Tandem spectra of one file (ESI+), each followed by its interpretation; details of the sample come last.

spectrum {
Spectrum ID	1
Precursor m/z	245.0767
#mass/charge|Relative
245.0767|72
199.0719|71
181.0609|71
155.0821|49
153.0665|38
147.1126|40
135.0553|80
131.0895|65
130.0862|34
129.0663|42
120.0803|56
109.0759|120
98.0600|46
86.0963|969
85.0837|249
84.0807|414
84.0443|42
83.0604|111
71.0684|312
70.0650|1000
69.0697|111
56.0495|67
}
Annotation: Ion C9H13N2O6+, likely [M+H]+ of C9H12N2O6; structure open. Likely class: Carboxylic acids and derivatives. (p = 0.79) The spectrum may be mixed. Retention time: 777 s. CE 50.
Peak assignments: m/z 245.0767 C9H13N2O6+ precursor; m/z 199.0719 C8H11N2O4+; m/z 181.0609 C8H9N2O3+; m/z 155.0821 C7H11N2O2+; m/z 135.0553 C7H7N2O+; m/z 129.0663 C5H9N2O2+; m/z 120.0803 C8H10N+; m/z 109.0759 C6H9N2+; m/z 98.0600 C5H8NO+; m/z 84.0807 C5H10N+; m/z 84.0443 C4H6NO+; m/z 83.0604 C4H7N2+; m/z 70.0650 C4H8N+; m/z 69.0697 C5H9+; m/z 56.0495 C3H6N+

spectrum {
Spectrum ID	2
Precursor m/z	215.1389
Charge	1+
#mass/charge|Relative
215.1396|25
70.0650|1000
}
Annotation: [M+H]+ of C10H18N2O3; probably H-Pro-Val-OH, CC(C)C(NC(=O)C1CCCN1)C(=O)O or a near isomer. Likely class: Carboxylic acids and derivatives. (p = 0.78). Retention time: 777 s. CE 50.
Possible structures for C10H18N2O3 [M+H]+ (probability): H-Pro-Val-OH, CC(C)C(NC(=O)C1CCCN1)C(=O)O, p=78%; not listed, p=22%
Peak assignments: m/z 215.1396 C10H19N2O3+ precursor; m/z 70.0650 C4H8N+

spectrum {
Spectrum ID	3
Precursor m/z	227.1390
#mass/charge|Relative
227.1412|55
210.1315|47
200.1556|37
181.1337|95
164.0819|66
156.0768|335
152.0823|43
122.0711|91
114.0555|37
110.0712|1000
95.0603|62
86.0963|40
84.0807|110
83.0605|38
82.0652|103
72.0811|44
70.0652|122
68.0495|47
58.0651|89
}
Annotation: Ion C11H19N2O3+, likely [M+H]+ of C11H18N2O3; structure open. The spectrum may be mixed. Retention time: 776 s. CE 50.

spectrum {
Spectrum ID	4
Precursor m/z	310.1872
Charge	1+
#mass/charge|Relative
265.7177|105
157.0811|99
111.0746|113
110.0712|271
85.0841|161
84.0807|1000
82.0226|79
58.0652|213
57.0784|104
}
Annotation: Tentative formulas, best first: C14H24N5O3+ (50% of fragment height). If right, neutral C14H23N5O3, [M+H]+. Assuming C14H24N5O3+: fragment formulas: 110.0712 C5H8N3+, 84.0807 C5H10N+, 58.0652 C3H8N+. Retention time: 778 s. CE 50.

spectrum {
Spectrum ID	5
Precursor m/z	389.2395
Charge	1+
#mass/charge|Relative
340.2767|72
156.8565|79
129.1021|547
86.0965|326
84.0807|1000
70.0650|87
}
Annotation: [M+H]+ of C17H32N4O6; a weak lead is Lys-Ile-Glu, CCC(C)C(NC(=O)C(N)CCCCN)C(=O)NC(CCC(=O)O)C(=O)O or something close to it. Likely class: Polypeptides. (p = 0.51). Retention time: 774 s. CE 50.
Possible structures for C17H32N4O6 [M+H]+ (probability): Lys-Ile-Glu, CCC(C)C(NC(=O)C(N)CCCCN)C(=O)NC(CCC(=O)O)C(=O)O, p=30%; Lys-Leu-Glu, CC(C)CC(NC(=O)C(N)CCCCN)C(=O)NC(CCC(=O)O)C(=O)O, p=11%; not listed, p=59%
Peak assignments: m/z 129.1021 C6H13N2O+; m/z 86.0965 C5H12N+; m/z 84.0807 C5H10N+; m/z 70.0650 C4H8N+

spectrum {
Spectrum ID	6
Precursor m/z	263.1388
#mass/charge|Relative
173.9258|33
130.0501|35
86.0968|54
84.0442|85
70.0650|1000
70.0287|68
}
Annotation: [M+H]+ of C14H18N2O3; a weak lead is Prolylyphenylalanine, O=C(O)C(Cc1ccccc1)NC(=O)C1CCCN1 or something close to it. (p = 0.51) The spectrum may be mixed. Retention time: 778 s. CE 50.
Possible structures for C14H18N2O3 [M+H]+ (probability): Prolylyphenylalanine, O=C(O)C(Cc1ccccc1)NC(=O)C1CCCN1, p=39%; not listed, p=61%
Peak assignments: m/z 86.0968 C5H12N+; m/z 84.0442 C4H6NO+; m/z 70.0650 C4H8N+; m/z 70.0287 C3H4NO+

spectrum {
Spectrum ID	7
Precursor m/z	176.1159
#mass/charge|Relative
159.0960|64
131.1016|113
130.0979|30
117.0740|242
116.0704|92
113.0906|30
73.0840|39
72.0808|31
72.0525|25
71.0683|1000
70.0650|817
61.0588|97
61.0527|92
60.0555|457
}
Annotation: By mass alone: 116.0704 C5H10NO2+, 70.0650 C4H8N+. Often a marker: 70.0650 (proline immonium); isomers are possible. The spectrum may be mixed. Retention time: 778 s. CE 50.

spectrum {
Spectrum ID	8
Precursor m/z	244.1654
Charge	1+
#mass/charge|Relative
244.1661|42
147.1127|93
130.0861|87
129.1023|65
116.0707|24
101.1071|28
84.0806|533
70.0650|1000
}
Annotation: [M+H]+ of C11H21N3O3; a weak lead is Lysylproline, NCCCCC(N)C(=O)N1CCCC1C(=O)O or something close to it. Likely class: Carboxylic acids and derivatives. (p = 0.50). Retention time: 776 s. CE 50.
Possible structures for C11H21N3O3 [M+H]+ (probability): Lysylproline, NCCCCC(N)C(=O)N1CCCC1C(=O)O, p=17%; prolyllysine, NCCCCC(NC(=O)C1CCCN1)C(=O)O, p=14%; not listed, p=69%
Peak assignments: m/z 244.1661 C11H22N3O3+ precursor; m/z 147.1127 C6H15N2O2+; m/z 130.0861 C6H12NO2+; m/z 129.1023 C6H13N2O+; m/z 84.0806 C5H10N+; m/z 70.0650 C4H8N+

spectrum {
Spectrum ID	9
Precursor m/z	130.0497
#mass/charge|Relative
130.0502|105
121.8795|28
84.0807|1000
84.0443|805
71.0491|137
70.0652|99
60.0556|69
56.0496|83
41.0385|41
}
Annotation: The ion is C5H8NO3+. May be an in-source fragment. Retention time: 776 s. CE 50.

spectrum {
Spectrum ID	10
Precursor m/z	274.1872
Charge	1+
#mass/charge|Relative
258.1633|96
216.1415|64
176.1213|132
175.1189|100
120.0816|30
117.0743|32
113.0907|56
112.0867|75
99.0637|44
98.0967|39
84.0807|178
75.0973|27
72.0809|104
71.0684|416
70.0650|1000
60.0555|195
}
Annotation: Ion C11H24N5O3+, likely [M+H]+ of C11H23N5O3; structure open. Likely class: Carboxylic acids and derivatives. (p = 0.83). Retention time: 776 s. CE 50.
Peak assignments: m/z 175.1189 C6H15N4O2+; m/z 112.0867 C5H10N3+; m/z 84.0807 C5H10N+; m/z 72.0809 C4H10N+; m/z 70.0650 C4H8N+

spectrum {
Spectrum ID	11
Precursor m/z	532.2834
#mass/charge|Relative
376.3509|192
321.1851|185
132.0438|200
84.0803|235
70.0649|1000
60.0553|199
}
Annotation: Ion C20H38N9O8+, likely [M+H]+ of C20H37N9O8; structure open. This scan alone may not settle the call. (p = 0.75). Retention time: 774 s. CE 50.
Peak assignments: m/z 132.0438 C8H6NO+; m/z 84.0803 C5H10N+; m/z 70.0649 C4H8N+

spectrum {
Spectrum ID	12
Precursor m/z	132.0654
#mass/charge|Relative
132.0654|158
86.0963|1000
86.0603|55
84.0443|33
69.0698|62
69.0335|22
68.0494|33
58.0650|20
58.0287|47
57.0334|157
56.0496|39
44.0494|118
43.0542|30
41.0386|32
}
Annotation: The ion is C5H10NO3+. Much of the strong signal is not assigned to this ion. The spectrum may be mixed. Retention time: 777 s. CE 50.

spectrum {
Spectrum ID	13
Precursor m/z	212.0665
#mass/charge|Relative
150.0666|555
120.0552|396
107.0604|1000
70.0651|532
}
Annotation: Ion C8H10N3O4+, likely [M+H]+ of C8H9N3O4; structure open. (p = 0.83). Retention time: 775 s. CE 50.
Possible structures for C8H9N3O4 [M+H]+ (probability): Nicorandil, O=C(NCCO[N+](=O)[O-])c1cccnc1, p=34%; not listed, p=66%
Peak assignments: m/z 150.0666 C7H8N3O+; m/z 120.0552 C6H6N3+; m/z 107.0604 C6H7N2+; m/z 70.0651 C4H8N+

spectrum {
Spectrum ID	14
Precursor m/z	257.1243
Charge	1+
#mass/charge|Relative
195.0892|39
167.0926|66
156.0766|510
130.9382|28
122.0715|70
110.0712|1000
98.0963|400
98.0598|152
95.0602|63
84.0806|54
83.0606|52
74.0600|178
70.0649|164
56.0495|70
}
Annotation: [M+H]+ of C10H16N4O4; probably Thr-His, CC(O)C(N)C(=O)NC(Cc1cnc[nH]1)C(=O)O or a near isomer. Likely class: Carboxylic acids and derivatives. (p = 0.72). Retention time: 777 s. CE 50.
Possible structures for C10H16N4O4 [M+H]+ (probability): Thr-His, CC(O)C(N)C(=O)NC(Cc1cnc[nH]1)C(=O)O, p=72%; not listed, p=28%
Peak assignments: m/z 167.0926 C7H11N4O+; m/z 156.0766 C6H10N3O2+; m/z 122.0715 C6H8N3+; m/z 110.0712 C5H8N3+; m/z 98.0963 C6H12N+; m/z 98.0598 C5H8NO+; m/z 95.0602 C5H7N2+; m/z 84.0806 C5H10N+; m/z 83.0606 C4H7N2+; m/z 74.0600 C3H8NO+; m/z 70.0649 C4H8N+; m/z 56.0495 C3H6N+

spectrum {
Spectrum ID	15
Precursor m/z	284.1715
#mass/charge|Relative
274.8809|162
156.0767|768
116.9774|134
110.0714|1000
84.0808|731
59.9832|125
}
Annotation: [M+H]+ of C12H21N5O3; probably lysylhistidine, NCCCCC(N)C(=O)NC(Cc1cnc[nH]1)C(=O)O or a near isomer. Likely class: Carboxylic acids and derivatives. (p = 0.71). Retention time: 778 s. CE 50.
Possible structures for C12H21N5O3 [M+H]+ (probability): lysylhistidine, NCCCCC(N)C(=O)NC(Cc1cnc[nH]1)C(=O)O, p=71%; not listed, p=29%
Peak assignments: m/z 156.0767 C6H10N3O2+; m/z 110.0714 C5H8N3+; m/z 84.0808 C5H10N+

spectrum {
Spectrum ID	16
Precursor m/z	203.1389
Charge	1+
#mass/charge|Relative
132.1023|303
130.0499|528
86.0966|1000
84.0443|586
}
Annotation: Ion C9H19N2O3+, likely [M+H]+ of C9H18N2O3; structure open. Likely class: Carboxylic acids and derivatives. (p = 0.88). Retention time: 777 s. CE 50.
Possible structures for C9H18N2O3 [M+H]+ (probability): Ala-Ile, CCC(C)C(NC(=O)C(C)N)C(=O)O, p=10%; H-Beta-Ala-Leu-OH, CC(C)CC(NC(=O)CCN)C(=O)O, p=3%; Ala-Leu, CC(C)CC(NC(=O)C(C)N)C(=O)O, p=3%; not listed, p=84%
Peak assignments: m/z 132.1023 C6H14NO2+; m/z 130.0499 C5H8NO3+; m/z 86.0966 C5H12N+; m/z 84.0443 C4H6NO+

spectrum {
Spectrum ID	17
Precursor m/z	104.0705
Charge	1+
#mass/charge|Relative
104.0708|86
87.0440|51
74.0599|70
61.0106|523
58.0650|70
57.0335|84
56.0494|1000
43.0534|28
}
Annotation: Ion C4H10NO2+, likely [M+H]+ of C4H9NO2; structure open. (p = 0.86). Retention time: 777 s. CE 50.
Possible structures for C4H9NO2 [M+H]+ (probability): (3-aminooxetan-3-yl)methanol, NC1(CO)COC1, p=11%; not listed, p=89%
Peak assignments: m/z 104.0708 C4H10NO2+ precursor; m/z 87.0440 C4H7O2+; m/z 74.0599 C3H8NO+; m/z 58.0650 C3H8N+; m/z 57.0335 C3H5O+; m/z 56.0494 C3H6N+

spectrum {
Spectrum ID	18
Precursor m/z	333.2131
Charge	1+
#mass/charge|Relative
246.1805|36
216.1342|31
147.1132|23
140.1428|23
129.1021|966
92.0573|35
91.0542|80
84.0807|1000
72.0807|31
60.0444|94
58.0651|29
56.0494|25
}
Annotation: [M+H]+ of C14H28N4O5; a weak lead is Ser-Lys-Val, CC(C)C(NC(=O)C(CCCCN)NC(=O)C(N)CO)C(=O)O or something close to it. Likely class: Polypeptides. (p = 0.57). Retention time: 775 s. CE 50.
Possible structures for C14H28N4O5 [M+H]+ (probability): Ser-Lys-Val, CC(C)C(NC(=O)C(CCCCN)NC(=O)C(N)CO)C(=O)O, p=57%; not listed, p=43%
Peak assignments: m/z 129.1021 C6H13N2O+; m/z 91.0542 C7H7+; m/z 84.0807 C5H10N+; m/z 60.0444 C2H6NO+

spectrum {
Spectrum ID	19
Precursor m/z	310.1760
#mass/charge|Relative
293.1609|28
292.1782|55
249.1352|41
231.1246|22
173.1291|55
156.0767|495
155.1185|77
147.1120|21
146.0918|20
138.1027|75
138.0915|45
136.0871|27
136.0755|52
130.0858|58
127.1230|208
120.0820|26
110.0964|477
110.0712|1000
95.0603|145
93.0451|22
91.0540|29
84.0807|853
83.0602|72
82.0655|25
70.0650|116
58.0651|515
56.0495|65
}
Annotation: Ion C15H24N3O4+, likely [M+H]+ of C15H23N3O4; structure open. (p = 0.79) The spectrum may be mixed. Retention time: 776 s. CE 50.
Peak assignments: m/z 173.1291 C8H17N2O2+; m/z 156.0767 C6H10N3O2+; m/z 155.1185 C8H15N2O+; m/z 138.1027 C7H12N3+; m/z 138.0915 C8H12NO+; m/z 136.0755 C8H10NO+; m/z 130.0858 C6H12NO2+; m/z 127.1230 C7H15N2+; m/z 110.0964 C7H12N+; m/z 110.0712 C5H8N3+; m/z 95.0603 C5H7N2+; m/z 84.0807 C5H10N+; m/z 83.0602 C4H7N2+; m/z 70.0650 C4H8N+; m/z 58.0651 C3H8N+; m/z 56.0495 C3H6N+

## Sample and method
Organism or sample type: Escherichia coli
MS platform: Thermo Orbitrap Exploris 240
Sample metadata: strain: clinical isolate; material: culture supernatant; time: 4 h; dose: 4x MIC
Project: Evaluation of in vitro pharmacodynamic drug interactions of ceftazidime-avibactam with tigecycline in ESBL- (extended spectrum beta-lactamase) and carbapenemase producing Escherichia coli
